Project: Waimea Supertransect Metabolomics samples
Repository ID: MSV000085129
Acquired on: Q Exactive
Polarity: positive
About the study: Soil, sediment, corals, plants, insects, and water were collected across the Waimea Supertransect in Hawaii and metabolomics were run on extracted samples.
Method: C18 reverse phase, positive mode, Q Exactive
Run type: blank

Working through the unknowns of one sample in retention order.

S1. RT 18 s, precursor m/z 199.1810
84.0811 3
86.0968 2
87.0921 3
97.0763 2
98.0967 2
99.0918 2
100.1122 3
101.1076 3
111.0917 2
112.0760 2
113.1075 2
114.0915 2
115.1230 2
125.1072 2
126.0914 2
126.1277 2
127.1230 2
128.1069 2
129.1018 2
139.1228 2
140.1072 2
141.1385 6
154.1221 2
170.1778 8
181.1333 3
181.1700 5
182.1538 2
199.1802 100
Best ion formula, uncertain: C11H23N2O+. The call may need more than this one scan.
Annotated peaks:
199.1802: C11H23N2O+ precursor
182.1538: C11H20NO+ loss of NH3
181.1700: C11H21N2+ loss of H2O
154.1221: C9H16NO+ loss of C2H7N
141.1385: C8H17N2+ loss of C3H6O
140.1072: C8H14NO+ loss of C3H9N
139.1228: C8H15N2+ loss of C3H8O
129.1018: C6H13N2O+ loss of C5H10
128.1069: C7H14NO+ loss of C4H9N
127.1230: C7H15N2+ loss of C4H8O
126.1277: C8H16N+ loss of C3H7NO
126.0914: C7H12NO+ loss of C4H11N
125.1072: C7H13N2+ loss of C4H10O
115.1230: C6H15N2+ loss of C5H8O
114.0915: C6H12NO+ loss of C5H11N
113.1075: C6H13N2+ loss of C5H10O
112.0760: C6H10NO+ loss of C5H13N
111.0917: C6H11N2+ loss of C5H12O
101.1076: C5H13N2+ loss of C6H10O
100.1122: C6H14N+ loss of C5H9NO
99.0918: C5H11N2+
98.0967: C6H12N+
97.0763: C5H9N2+
87.0921: C4H11N2+
86.0968: C5H12N+
84.0811: C5H10N+

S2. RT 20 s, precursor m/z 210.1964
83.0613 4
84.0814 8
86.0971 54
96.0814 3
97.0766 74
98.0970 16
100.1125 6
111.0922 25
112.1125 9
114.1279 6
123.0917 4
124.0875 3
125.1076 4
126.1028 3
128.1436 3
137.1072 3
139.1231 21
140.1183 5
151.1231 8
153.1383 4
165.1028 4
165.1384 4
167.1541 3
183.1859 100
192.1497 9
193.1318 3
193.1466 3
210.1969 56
Best ion formula, uncertain: C12H24N3+.
Annotated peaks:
210.1969: C12H24N3+ precursor
183.1859: C11H23N2+ loss of HCN
151.1231: C9H15N2+ loss of C3H9N
140.1183: C7H14N3+ loss of C5H10
139.1231: C8H15N2+ loss of C4H9N
125.1076: C7H13N2+ loss of C5H11N
123.0917: C7H11N2+ loss of C5H13N
114.1279: C7H16N+ loss of C5H8N2
112.1125: C7H14N+ loss of C5H10N2
111.0922: C6H11N2+ loss of C6H13N
100.1125: C6H14N+
98.0970: C6H12N+
97.0766: C5H9N2+
86.0971: C5H12N+
84.0814: C5H10N+
83.0613: C4H7N2+

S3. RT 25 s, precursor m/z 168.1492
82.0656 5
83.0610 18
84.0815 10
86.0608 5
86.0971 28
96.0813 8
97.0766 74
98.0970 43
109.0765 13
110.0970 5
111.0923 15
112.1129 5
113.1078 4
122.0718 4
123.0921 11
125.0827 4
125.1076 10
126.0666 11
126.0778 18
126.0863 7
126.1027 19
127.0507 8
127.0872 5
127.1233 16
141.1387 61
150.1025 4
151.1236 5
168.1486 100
Likely formula C9H17N3 ([M+H]+, ion C9H18N3+).
Annotated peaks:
168.1486: C9H18N3+ precursor
151.1236: C9H15N2+ loss of NH3
141.1387: C8H17N2+ loss of HCN
127.1233: C7H15N2+ loss of C2H3N
126.1027: C6H12N3+ loss of C3H6
125.1076: C7H13N2+ loss of C2H5N
123.0921: C7H11N2+ loss of C2H7N
113.1078: C6H13N2+ loss of C3H5N
112.1129: C7H14N+ loss of C2H4N2
111.0923: C6H11N2+ loss of C3H7N
110.0970: C7H12N+ loss of C2H6N2
109.0765: C6H9N2+ loss of C3H9N
98.0970: C6H12N+ loss of C3H6N2
97.0766: C5H9N2+ loss of C4H9N
96.0813: C6H10N+ loss of C3H8N2
86.0971: C5H12N+ loss of C4H6N2
84.0815: C5H10N+ loss of C4H8N2
83.0610: C4H7N2+ loss of C5H11N
82.0656: C5H8N+ loss of C4H10N2

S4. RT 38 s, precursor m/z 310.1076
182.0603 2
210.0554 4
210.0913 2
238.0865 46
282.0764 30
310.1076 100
Best ion formula, uncertain: C18H16NO4+.
Annotated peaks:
310.1076: C18H16NO4+ precursor
282.0764: C16H12NO4+ loss of C2H4
238.0865: C15H12NO2+ loss of C3H4O2
210.0554: C13H8NO2+

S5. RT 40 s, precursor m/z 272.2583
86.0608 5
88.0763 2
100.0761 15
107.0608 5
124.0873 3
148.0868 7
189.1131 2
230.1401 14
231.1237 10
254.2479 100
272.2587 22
Neutral losses: H2O to 254.2479. Candidate ion formulas, none certain: C16H34NO2+, score 0.88. If right, neutral C16H33NO2, [M+H]+. Assuming C16H34NO2+: main product ions: 254.2479 C16H32NO+, 100.0761 C5H10NO+, 86.0608 C4H8NO+.

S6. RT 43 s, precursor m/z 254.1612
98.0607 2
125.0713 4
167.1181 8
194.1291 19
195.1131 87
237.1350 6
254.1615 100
Tentatively Verpacamide A, NC(N)=NCCCC1NC(=O)C2CCCN2C1=O or a related isomer (C11H19N5O2, [M+H]+).
Ranked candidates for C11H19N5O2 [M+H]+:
Verpacamide A, NC(N)=NCCCC1NC(=O)C2CCCN2C1=O, p=0.60
none of these, p=0.40
Annotated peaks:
254.1615: C11H20N5O2+ precursor
237.1350: C11H17N4O2+ loss of NH3
195.1131: C10H15N2O2+ loss of CH5N3
194.1291: C10H16N3O+ loss of CH4N2O
167.1181: C9H15N2O+ loss of C2H5N3O
125.0713: C6H9N2O+

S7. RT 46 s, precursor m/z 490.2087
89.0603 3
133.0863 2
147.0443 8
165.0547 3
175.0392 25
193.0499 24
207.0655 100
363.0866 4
Best ion formula, uncertain: C25H32NO9+.
Annotated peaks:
207.0655: C11H11O4+
193.0499: C10H9O4+
175.0392: C10H7O3+
147.0443: C9H7O2+

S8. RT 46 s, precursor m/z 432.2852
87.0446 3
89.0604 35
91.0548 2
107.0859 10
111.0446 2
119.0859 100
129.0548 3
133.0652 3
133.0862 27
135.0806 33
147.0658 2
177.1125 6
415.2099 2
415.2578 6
Likely Nonaethylene glycol, OCCOCCOCCOCCOCCOCCOCCOCCOCCO (C18H38O10, [M+NH4]+). Likely class: Organooxygen compounds.
Ranked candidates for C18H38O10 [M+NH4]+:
Nonaethylene glycol, OCCOCCOCCOCCOCCOCCOCCOCCOCCO, p=0.88
none of these, p=0.12
Annotated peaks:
415.2578: C18H39O10+ loss of NH3
177.1125: C8H17O4+ from *CCOCCOCCOCCO
135.0806: C9H11O+
133.0862: C6H13O3+ from *CCOCCOCCO
119.0859: C9H11+
107.0859: C8H11+
89.0604: C4H9O2+ from *CCOCCO
